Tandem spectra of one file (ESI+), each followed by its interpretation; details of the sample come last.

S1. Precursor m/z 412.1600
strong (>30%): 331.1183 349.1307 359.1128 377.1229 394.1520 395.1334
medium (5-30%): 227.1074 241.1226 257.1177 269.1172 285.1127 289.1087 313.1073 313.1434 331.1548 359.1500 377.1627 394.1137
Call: Precursor loses NH3 to 395.1334, H2O + NH3 to 377.1229. C19H26NO9+; most likely C19H22O9 as [M+NH4]+. No structure assigned. Retention 213 s.

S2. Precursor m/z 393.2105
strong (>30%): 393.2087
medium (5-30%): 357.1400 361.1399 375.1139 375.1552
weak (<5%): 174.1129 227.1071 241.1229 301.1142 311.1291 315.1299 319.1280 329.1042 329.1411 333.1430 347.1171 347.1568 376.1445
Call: The ion is C16H34NaO9+. Another ion of the same compound would help confirm this. Retention 217 s.

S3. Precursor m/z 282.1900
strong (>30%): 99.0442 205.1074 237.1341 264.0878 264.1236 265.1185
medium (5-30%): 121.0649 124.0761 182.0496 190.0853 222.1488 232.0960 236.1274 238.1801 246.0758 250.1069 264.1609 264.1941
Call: By mass alone: 124.0761 C7H10NO+, 121.0649 C8H9O+. No formula scored well. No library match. Retention 202 s.

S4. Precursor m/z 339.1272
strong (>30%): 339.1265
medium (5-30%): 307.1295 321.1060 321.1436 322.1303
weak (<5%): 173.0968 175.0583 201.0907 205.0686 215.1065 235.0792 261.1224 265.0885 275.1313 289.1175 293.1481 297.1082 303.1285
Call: No formula scored well. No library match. Retention 194 s.

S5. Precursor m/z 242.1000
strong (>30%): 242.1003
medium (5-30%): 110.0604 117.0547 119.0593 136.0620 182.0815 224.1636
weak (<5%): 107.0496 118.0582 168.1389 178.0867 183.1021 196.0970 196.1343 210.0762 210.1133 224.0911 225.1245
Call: Tentative composition C9H17NNaO5+. This scan alone may not settle the call. Retention 170 s.

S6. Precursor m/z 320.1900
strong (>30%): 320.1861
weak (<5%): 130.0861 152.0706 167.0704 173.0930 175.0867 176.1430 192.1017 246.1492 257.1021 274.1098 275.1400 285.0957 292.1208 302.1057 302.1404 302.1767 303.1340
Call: No formula scored well. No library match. Retention 186 s.

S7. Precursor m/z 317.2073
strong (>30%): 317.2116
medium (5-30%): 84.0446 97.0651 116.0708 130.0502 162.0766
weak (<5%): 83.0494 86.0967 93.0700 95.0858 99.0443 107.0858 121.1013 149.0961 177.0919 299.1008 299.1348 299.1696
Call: By mass alone: 149.0961 C10H13O+, 130.0502 C5H8NO3+, 121.1013 C9H13+, 116.0708 C5H10NO2+, 107.0858 C8H11+, 97.0651 C6H9O+, 93.0700 C7H9+, 84.0446 C4H6NO+. Often a marker: 84.0446 (glutamate or glutamine fragment); isomers are possible. Candidate ion formulas, none certain: C15H29N2O5+ (score 0.32, explains 79%). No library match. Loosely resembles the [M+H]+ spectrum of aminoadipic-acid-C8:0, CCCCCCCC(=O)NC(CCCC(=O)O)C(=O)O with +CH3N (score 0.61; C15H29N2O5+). Retention 174 s.

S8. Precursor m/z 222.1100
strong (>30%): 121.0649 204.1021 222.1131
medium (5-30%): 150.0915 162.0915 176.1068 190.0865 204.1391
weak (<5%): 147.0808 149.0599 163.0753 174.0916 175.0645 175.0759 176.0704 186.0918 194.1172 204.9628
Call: C12H16NO3+; most likely C12H15NO3 as [M+H]+. No structure assigned. Retention 197 s.

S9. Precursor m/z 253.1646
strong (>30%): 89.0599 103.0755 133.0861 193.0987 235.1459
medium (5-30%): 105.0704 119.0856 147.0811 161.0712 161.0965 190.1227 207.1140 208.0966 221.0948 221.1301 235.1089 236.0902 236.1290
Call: By mass alone: 133.0861 C6H13O3+, 105.0704 C8H9+, 103.0755 C5H11O2+, 89.0599 C4H9O2+. Often a marker: 133.0861 (polyethylene glycol unit), 89.0599 (polyethylene glycol unit); isomers are possible. No formula scored well. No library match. Retention 197 s.

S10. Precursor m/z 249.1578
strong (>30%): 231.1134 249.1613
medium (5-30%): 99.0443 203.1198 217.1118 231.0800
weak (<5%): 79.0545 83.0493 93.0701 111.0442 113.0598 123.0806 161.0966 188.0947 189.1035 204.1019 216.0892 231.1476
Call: By mass alone: 113.0598 C6H9O2+, 99.0443 C5H7O2+. No formula scored well. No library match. Retention 177 s.

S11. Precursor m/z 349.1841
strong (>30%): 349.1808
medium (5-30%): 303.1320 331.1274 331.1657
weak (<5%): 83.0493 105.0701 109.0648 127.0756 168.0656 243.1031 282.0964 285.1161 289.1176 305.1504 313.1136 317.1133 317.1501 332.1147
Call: By mass alone: 168.0656 C8H10NO3+, 127.0756 C7H11O2+, 109.0648 C7H9O+, 105.0701 C8H9+, 83.0493 C5H7O+. No formula scored well. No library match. Retention 199 s.

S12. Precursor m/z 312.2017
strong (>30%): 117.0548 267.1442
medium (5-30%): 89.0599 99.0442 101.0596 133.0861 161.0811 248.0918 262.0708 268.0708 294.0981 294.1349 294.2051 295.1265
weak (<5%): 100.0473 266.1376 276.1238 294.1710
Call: Precursor loses C2H7N to 267.1442. Fragment formulas: 267.1442 C11H23O7+, 133.0861 C6H13O3+, 117.0548 C5H9O3+, 89.0599 C4H9O2+. C13H30NO7+; most likely C13H26O7 as [M+NH4]+. No structure assigned. Retention 200 s.

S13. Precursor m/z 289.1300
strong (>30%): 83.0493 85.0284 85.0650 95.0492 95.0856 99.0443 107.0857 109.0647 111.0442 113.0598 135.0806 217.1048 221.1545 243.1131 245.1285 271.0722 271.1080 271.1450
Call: By mass alone: 135.0806 C9H11O+, 111.0442 C6H7O2+, 109.0647 C7H9O+, 107.0857 C8H11+, 95.0492 C6H7O+, 85.0650 C5H9O+, 85.0284 C4H5O2+, 83.0493 C5H7O+. No formula scored well. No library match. Retention 176 s.

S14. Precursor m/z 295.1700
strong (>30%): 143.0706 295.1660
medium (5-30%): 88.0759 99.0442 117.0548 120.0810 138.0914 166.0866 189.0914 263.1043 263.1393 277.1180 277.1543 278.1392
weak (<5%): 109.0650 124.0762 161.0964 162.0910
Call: By mass alone: 120.0810 C8H10N+, 117.0548 C5H9O3+, 109.0650 C7H9O+, 99.0442 C5H7O2+, 88.0759 C4H10NO+. Often a marker: 120.0810 (phenylalanine immonium); isomers are possible. No formula scored well. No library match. Retention 219 s.

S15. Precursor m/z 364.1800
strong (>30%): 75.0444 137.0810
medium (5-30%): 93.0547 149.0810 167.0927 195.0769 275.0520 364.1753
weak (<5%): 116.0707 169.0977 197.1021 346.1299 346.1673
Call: By mass alone: 149.0810 C6H13O4+, 93.0547 C3H9O3+, 75.0444 C3H7O2+. No formula scored well. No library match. Retention 210 s.

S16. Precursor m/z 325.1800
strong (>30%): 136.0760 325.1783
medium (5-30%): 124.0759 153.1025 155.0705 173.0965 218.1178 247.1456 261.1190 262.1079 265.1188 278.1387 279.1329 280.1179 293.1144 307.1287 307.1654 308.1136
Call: By mass alone: 155.0705 C8H11O3+, 153.1025 C8H13N2O+, 136.0760 C8H10NO+, 124.0759 C7H10NO+. Often a marker: 136.0760 (tyrosine immonium); isomers are possible. No formula scored well. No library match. Retention 180 s.

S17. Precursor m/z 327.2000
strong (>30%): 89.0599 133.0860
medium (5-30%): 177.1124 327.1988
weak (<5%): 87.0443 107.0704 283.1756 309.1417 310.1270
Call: Tentatively heptaethylene glycol, OCCOCCOCCOCCOCCOCCOCCO or a related isomer (C14H30O8, [M+H]+). Retention 193 s.
Chance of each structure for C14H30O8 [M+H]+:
  heptaethylene glycol, OCCOCCOCCOCCOCCOCCOCCO, p=0.14
  none of these, p=0.86

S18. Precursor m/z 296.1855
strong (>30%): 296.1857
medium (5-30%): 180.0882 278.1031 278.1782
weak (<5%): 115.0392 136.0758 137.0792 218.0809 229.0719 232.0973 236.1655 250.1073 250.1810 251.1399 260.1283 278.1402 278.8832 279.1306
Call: Precursor loses CH2O2 to 250.1810, C2H4O2 to 236.1655. Fragments: 250.1810 C15H24NO2+, 236.1655 C14H22NO2+, 136.0758 C8H10NO+, 115.0392 C5H7O3+. Tentative composition C16H26NO4+. Retention 197 s.

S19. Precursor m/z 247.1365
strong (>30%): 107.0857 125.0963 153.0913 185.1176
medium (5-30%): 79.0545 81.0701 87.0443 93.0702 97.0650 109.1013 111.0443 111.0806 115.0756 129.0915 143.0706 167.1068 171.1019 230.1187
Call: Candidate ion formulas, none certain: C12H23O3S+ (score 0.81, explains 94%). Top candidate: [M+H]+ of C12H22O3S. If C12H23O3S+: peaks explained: 185.1176 C10H17O3+, 153.0913 C9H13O2+, 143.0706 C7H11O3+, 125.0963 C8H13O+, 111.0806 C7H11O+, 107.0857 C8H11+. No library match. Retention 209 s.

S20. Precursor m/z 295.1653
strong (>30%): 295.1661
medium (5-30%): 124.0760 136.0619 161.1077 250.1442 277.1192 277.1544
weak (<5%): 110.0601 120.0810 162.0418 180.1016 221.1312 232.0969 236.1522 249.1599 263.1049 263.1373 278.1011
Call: Precursor loses H2O to 277.1544, CH3NO to 250.1442, CH2O2 to 249.1599. The ion is C15H23N2O4+. Retention 185 s.

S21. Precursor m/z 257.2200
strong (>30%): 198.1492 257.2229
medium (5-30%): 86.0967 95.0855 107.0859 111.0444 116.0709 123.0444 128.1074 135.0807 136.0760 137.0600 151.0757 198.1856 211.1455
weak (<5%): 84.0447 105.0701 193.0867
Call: No formula scored well. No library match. Retention 167 s.

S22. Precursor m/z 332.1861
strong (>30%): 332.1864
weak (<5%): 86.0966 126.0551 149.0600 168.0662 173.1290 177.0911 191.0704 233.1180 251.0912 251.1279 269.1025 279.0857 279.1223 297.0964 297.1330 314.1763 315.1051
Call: Precursor loses H2O to 314.1763. Tentative composition C19H26NO4+. The call may need more than this one scan. Retention 210 s.

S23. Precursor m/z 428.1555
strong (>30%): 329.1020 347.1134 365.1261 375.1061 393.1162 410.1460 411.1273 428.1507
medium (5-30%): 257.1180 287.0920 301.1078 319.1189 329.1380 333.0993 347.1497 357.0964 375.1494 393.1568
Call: Precursor loses H2O to 410.1460. No formula scored well. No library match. Retention 187 s.

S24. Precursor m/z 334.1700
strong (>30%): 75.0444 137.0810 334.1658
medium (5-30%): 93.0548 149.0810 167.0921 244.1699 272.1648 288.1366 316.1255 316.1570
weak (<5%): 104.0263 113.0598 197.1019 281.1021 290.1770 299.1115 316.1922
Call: By mass alone: 137.0810 C5H13O4+, 93.0548 C3H9O3+, 75.0444 C3H7O2+. Candidate ion formulas, none certain: C15H28NO5S+ (score 0.14, explains 63%). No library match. Retention 193 s.

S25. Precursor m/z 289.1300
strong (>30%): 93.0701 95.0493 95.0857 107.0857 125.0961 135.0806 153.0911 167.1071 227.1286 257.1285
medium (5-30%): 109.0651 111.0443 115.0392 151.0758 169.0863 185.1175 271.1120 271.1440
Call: By mass alone: 135.0806 C9H11O+, 125.0961 C8H13O+, 115.0392 C5H7O3+, 109.0651 C7H9O+, 107.0857 C8H11+, 95.0857 C7H11+, 95.0493 C6H7O+, 93.0701 C7H9+. Candidate ion formulas, none certain: C14H17N4O3+ (score 0.51, explains 86%). Top candidate: [M+H]+ of C14H16N4O3. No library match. Retention 204 s.

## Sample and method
Source given for the study: environmental samples
Acquired on: Q Exactive
Material: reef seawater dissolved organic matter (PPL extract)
Setting: coral reef, Moorea
Extract: solid-phase extraction (PPL)
Dataset: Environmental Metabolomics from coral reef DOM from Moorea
